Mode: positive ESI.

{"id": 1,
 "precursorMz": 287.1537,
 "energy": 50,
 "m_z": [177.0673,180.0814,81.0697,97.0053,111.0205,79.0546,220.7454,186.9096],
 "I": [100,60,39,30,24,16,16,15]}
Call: By mass alone: 81.0697 C6H9+, 79.0546 C6H7+. The spectrum may be mixed. tR 1189 s.

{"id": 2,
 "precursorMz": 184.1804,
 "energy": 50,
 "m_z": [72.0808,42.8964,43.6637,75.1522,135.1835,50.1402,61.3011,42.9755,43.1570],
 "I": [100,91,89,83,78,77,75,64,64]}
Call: The ion is C10H22N3+. A better scan would help confirm this. Much of the strong signal is not assigned to this ion. tR 1189 s.

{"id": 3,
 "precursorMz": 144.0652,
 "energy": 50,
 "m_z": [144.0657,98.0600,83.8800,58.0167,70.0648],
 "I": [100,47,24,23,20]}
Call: Fragment formulas: 98.0600 C5H8NO+, 70.0648 C4H8N+. The ion is C6H10NO3+. Likely class: Carboxylic acids and derivatives. Confidence 1.00. tR 1189 s.
Candidates, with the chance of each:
  Aminoadipate, NC(CCCC(=O)O)C(=O)O as [M+H-H2O]+ 0.30
  O=C1CCCC(C(=O)O)N1 as [M+H]+ 0.04
  1,3-dimethyl-4-oxoazetidine-2-carboxylic acid, CC1C(=O)N(C)C1C(=O)O as [M+H]+ 0.03
  not listed 0.63

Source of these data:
Instrument: Thermo Orbitrap Exploris 240
Run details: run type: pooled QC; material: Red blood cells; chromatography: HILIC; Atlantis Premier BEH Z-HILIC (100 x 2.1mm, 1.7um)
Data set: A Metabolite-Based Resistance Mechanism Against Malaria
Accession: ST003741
